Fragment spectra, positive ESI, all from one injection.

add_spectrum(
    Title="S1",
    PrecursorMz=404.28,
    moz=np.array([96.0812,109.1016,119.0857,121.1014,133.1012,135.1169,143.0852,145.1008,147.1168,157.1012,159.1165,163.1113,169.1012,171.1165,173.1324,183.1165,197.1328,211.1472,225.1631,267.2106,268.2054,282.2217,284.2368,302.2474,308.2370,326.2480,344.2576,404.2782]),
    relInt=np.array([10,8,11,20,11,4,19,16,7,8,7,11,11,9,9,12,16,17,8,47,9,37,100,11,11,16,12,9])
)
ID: Fragments with one fitting formula: 173.1324 C13H17+, 171.1165 C13H15+, 169.1012 C13H13+, 159.1165 C12H15+, 157.1012 C12H13+, 147.1168 C11H15+, 145.1008 C11H13+, 143.0852 C11H11+, 133.1012 C10H13+, 121.1014 C9H13+, 119.0857 C9H11+, 109.1016 C8H13+, 96.0812 C6H10N+. Elutes at 6.4 min.

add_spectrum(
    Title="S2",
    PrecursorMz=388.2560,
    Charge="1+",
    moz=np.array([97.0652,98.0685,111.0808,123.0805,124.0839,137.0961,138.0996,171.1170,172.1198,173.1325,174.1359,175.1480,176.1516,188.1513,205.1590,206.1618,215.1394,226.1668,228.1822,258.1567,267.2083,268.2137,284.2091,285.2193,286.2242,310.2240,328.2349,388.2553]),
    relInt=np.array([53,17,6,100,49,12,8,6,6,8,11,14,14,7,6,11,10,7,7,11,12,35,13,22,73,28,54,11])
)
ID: Tentative composition C24H35O4+. What was isolated is the M+1 isotope of that ion. Elutes at 6.4 min.

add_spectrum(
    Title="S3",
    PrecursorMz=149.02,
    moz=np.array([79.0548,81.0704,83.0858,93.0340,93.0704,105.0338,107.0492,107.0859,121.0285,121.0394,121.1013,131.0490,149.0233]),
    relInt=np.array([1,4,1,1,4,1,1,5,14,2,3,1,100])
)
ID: Fragments with one fitting formula: 93.0340 C6H5O+. Elutes at 6.4 min.

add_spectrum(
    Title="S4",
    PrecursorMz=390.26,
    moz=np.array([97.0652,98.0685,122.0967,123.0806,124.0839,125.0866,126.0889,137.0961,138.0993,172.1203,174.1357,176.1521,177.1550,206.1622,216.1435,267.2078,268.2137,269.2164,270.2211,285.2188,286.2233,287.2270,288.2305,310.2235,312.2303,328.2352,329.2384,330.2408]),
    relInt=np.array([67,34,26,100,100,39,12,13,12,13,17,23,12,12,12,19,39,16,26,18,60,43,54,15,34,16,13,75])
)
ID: Fragments with one fitting formula: 122.0967 C8H12N+, 97.0652 C6H9O+. Elutes at 6.4 min.

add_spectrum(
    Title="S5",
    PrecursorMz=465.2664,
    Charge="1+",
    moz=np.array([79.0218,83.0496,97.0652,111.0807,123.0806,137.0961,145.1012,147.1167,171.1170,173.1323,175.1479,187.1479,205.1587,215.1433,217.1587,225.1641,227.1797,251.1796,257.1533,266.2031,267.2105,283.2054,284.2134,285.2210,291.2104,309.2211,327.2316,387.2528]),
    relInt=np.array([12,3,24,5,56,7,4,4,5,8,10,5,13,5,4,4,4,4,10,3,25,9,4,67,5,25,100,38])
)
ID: Fragments with one fitting formula: 173.1323 C13H17+, 171.1170 C13H15+, 111.0807 C7H11O+, 97.0652 C6H9O+. Elutes at 6.4 min.

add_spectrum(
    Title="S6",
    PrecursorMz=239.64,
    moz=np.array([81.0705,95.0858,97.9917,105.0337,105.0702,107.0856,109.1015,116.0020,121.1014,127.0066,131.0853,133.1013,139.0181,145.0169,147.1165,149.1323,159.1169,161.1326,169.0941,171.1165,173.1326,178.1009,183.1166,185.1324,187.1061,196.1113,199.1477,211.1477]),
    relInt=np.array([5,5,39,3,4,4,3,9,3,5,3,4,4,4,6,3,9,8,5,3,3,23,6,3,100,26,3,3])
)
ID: No confident match or formula. Elutes at 6.3 min.

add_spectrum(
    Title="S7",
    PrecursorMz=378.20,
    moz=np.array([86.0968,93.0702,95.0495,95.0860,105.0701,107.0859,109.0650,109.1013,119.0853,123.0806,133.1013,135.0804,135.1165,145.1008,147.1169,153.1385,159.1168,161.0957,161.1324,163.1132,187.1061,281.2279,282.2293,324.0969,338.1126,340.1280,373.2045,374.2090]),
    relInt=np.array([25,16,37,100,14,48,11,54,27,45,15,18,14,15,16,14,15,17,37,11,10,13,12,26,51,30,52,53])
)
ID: Fragments with one fitting formula: 161.1324 C12H17+, 159.1168 C12H15+, 153.1385 C9H17N2+, 147.1169 C11H15+, 145.1008 C11H13+, 135.1165 C10H15+, 133.1013 C10H13+, 119.0853 C9H11+, 109.1013 C8H13+, 107.0859 C8H11+, 105.0701 C8H9+, 95.0860 C7H11+, 95.0495 C6H7O+, 93.0702 C7H9+, 86.0968 C5H12N+. Often a marker: 86.0968 (leucine or isoleucine immonium); isomers are possible. Elutes at 6.3 min.

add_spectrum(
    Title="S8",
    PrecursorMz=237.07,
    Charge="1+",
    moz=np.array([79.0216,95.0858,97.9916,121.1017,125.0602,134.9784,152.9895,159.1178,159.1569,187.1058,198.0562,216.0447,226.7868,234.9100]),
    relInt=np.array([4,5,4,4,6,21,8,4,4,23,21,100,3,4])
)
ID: Fragments with one fitting formula: 125.0602 C7H9O2+, 95.0858 C7H11+. Elutes at 6.3 min.

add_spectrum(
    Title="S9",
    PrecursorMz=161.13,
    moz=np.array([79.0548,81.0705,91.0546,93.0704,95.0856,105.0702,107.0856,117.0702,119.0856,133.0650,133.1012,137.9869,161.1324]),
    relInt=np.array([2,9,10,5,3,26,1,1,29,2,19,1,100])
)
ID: Fragments with one fitting formula: 95.0856 C7H11+, 81.0705 C6H9+. Elutes at 6.3 min.

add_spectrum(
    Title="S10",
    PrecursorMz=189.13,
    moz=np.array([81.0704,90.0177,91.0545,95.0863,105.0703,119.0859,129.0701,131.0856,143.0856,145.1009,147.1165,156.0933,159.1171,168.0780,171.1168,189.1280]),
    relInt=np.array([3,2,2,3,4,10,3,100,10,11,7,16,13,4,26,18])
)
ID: No annotation. Elutes at 6.4 min.

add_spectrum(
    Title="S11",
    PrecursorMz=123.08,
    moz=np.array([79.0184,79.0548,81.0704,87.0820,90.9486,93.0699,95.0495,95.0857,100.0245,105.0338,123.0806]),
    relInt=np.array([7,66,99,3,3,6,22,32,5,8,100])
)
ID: Fragments with one fitting formula: 95.0857 C7H11+, 95.0495 C6H7O+, 93.0699 C7H9+, 81.0704 C6H9+, 79.0548 C6H7+, 79.0184 C5H3O+. Elutes at 6.4 min.

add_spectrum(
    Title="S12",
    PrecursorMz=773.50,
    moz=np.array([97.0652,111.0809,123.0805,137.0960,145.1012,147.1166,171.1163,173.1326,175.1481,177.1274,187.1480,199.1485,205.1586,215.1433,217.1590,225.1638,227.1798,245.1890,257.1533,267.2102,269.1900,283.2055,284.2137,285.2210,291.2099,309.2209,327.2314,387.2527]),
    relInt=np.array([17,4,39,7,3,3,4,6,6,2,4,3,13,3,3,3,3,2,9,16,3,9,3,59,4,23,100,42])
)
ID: Fragments with one fitting formula: 173.1326 C13H17+, 97.0652 C6H9O+. Elutes at 6.4 min.

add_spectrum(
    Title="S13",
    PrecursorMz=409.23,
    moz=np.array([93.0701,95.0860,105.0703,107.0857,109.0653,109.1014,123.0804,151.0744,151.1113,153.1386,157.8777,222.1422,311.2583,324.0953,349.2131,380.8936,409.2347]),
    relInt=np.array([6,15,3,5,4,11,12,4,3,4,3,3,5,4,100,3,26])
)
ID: Fragments with one fitting formula: 109.1014 C8H13+, 95.0860 C7H11+, 93.0701 C7H9+. Elutes at 6.5 min.

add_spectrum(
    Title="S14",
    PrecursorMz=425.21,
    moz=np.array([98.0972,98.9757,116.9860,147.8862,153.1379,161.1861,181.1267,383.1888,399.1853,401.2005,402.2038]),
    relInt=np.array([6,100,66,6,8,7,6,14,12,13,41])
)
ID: Fragments with one fitting formula: 153.1379 C9H17N2+, 98.0972 C6H12N+. Elutes at 6.4 min.

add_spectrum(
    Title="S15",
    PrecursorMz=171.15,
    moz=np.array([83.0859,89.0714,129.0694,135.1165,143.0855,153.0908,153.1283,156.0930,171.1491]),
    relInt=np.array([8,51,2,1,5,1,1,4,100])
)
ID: Fragments with one fitting formula: 89.0714 C3H9N2O+, 83.0859 C6H11+. Elutes at 6.4 min.

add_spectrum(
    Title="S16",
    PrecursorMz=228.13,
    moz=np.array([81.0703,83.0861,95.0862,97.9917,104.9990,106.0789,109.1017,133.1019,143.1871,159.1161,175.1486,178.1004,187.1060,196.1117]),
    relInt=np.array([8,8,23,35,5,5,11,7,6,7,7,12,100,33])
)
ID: No annotation. Elutes at 6.4 min.

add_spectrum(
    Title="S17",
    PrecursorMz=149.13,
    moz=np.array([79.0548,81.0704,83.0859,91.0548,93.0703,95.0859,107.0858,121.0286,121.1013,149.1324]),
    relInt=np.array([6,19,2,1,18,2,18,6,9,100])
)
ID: Fragments with one fitting formula: 83.0859 C6H11+. Elutes at 6.3 min.

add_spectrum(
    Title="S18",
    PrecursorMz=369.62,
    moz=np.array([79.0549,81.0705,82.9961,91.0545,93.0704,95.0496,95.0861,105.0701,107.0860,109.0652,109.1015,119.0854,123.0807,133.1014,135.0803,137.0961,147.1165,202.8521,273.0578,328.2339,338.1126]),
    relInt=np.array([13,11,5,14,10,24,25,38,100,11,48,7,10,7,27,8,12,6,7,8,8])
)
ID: Fragments with one fitting formula: 147.1165 C11H15+, 133.1014 C10H13+, 123.0807 C8H11O+, 119.0854 C9H11+, 109.1015 C8H13+, 109.0652 C7H9O+, 107.0860 C8H11+, 105.0701 C8H9+, 95.0861 C7H11+, 95.0496 C6H7O+, 93.0704 C7H9+, 91.0545 C7H7+, 81.0705 C6H9+, 79.0549 C6H7+. Elutes at 6.4 min.

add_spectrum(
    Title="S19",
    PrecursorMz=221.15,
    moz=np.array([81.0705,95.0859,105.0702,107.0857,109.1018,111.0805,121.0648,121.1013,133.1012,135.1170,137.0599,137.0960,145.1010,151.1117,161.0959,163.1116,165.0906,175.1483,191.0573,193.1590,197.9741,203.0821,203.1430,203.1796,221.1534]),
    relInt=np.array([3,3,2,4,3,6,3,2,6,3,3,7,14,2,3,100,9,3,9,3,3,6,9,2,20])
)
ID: No annotation. Elutes at 6.5 min.

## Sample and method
MS platform: Q Exactive
Study design: A mixture of 137 standard compounds at equimolar concentration was serially diluted tenfold from 10 uM to 100 pM to build a calibration curve. Each dilution series was injected three times on different days under identical conditions.
Material: mixture of 137 standard compounds
Dose: 10 uM
Method: Q Exactive
Run type: standard
Title: 137 Standarts QE No Background
Repository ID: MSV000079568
